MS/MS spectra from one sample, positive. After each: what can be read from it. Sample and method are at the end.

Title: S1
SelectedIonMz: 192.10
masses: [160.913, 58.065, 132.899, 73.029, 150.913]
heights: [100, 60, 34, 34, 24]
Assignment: Reads as inorganic or metal-containing ion. This scan alone may not settle the call. Confidence 0.78. RT 11.9 min.

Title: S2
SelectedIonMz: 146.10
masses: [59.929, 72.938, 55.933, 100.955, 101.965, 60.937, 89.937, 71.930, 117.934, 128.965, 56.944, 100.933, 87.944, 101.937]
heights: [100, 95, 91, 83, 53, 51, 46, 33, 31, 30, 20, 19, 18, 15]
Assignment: Reads as inorganic or metal-containing ion. Confidence 0.80. RT 11.9 min.

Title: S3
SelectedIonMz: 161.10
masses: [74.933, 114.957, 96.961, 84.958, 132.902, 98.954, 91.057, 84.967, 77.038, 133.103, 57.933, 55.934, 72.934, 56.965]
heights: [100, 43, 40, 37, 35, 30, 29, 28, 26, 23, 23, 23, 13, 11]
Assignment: Reads as inorganic or metal-containing ion. This scan alone may not settle the call. Confidence 0.78. RT 11.9 min.

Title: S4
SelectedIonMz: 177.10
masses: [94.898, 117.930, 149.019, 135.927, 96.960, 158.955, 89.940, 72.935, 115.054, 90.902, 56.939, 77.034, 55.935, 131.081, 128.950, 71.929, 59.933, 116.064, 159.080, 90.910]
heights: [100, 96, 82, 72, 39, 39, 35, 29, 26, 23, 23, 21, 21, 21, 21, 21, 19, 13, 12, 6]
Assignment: Reads as inorganic or metal-containing ion. Confidence 0.80. RT 11.9 min.

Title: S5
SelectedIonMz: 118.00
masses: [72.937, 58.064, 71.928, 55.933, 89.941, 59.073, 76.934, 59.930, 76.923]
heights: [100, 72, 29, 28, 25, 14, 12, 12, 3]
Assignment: Reads as inorganic or metal-containing ion. Confidence 0.80. RT 11.9 min.

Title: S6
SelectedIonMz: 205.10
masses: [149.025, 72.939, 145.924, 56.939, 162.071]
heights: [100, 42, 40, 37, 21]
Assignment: Reads as inorganic or metal-containing ion. This scan alone may not settle the call. Confidence 0.78. RT 11.9 min.

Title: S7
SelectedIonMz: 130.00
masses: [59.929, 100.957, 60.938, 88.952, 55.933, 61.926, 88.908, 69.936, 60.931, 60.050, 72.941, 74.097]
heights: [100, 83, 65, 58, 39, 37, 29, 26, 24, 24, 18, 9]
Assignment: Reads as inorganic or metal-containing ion. Confidence 0.80. RT 11.9 min.

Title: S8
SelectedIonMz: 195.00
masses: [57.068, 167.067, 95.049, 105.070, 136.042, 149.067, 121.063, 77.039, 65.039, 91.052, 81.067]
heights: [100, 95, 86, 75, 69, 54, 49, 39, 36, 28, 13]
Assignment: Unassigned. RT 11.9 min.

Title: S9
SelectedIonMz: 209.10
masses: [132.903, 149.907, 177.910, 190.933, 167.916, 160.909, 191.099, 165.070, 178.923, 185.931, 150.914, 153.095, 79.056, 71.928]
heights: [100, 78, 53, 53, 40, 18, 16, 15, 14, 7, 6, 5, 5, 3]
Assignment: Reads as inorganic or metal-containing ion. Confidence 0.80. RT 11.9 min.

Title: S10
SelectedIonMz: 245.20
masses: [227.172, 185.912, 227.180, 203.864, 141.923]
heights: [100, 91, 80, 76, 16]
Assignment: Reads as inorganic or metal-containing ion. This scan alone may not settle the call. Confidence 0.78. RT 11.9 min.

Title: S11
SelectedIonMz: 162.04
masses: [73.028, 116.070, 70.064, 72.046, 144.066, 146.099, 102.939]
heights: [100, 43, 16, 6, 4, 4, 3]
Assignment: Unknown. RT 11.9 min.

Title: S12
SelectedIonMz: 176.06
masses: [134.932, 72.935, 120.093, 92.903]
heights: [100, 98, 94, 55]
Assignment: Reads as inorganic or metal-containing ion. This scan alone may not settle the call. Confidence 0.78. RT 11.9 min.

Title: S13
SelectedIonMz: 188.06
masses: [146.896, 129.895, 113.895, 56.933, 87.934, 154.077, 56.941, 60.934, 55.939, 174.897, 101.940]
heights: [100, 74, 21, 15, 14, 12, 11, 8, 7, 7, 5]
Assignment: Reads as inorganic or metal-containing ion. Confidence 0.80. RT 11.9 min.

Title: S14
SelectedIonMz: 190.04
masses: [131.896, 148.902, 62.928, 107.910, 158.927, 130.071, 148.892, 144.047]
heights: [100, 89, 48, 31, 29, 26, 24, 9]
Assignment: Reads as inorganic or metal-containing ion. Confidence 0.80. RT 11.9 min.

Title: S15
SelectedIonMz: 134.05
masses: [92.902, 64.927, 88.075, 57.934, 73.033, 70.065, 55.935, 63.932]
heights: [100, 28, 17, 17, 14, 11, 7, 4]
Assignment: Reads as inorganic or metal-containing ion. Confidence 0.80. RT 11.9 min.

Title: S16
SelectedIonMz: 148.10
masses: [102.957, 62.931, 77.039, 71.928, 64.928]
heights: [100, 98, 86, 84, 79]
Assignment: Reads as inorganic or metal-containing ion. This scan alone may not settle the call. Confidence 0.78. RT 11.9 min.

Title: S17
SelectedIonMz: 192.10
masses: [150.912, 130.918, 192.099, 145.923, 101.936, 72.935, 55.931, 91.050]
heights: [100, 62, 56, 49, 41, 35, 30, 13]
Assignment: Reads as inorganic or metal-containing ion. This scan alone may not settle the call. Confidence 0.78. RT 11.9 min.

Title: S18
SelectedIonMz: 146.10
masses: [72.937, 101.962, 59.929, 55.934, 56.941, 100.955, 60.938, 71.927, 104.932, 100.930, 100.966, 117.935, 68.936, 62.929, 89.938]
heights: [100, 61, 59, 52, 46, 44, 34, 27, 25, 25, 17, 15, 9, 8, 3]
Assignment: Reads as inorganic or metal-containing ion. Confidence 0.80. RT 11.9 min.

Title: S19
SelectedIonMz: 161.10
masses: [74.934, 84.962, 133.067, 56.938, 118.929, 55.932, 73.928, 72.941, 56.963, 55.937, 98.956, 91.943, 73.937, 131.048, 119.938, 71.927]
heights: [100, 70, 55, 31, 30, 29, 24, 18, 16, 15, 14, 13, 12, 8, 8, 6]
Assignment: Reads as inorganic or metal-containing ion. This scan alone may not settle the call. Confidence 0.78. RT 11.9 min.

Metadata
Acquired on: ABI Sciex 5600 TripleTOF
Preparation in this study: Serum extracted with 4 volumes cold methanol with deuterated internal standards, dried, redissolved in 10% acetonitrile; reversed-phase UPLC BEH C18, ABI Sciex 5600 TripleTOF.
Run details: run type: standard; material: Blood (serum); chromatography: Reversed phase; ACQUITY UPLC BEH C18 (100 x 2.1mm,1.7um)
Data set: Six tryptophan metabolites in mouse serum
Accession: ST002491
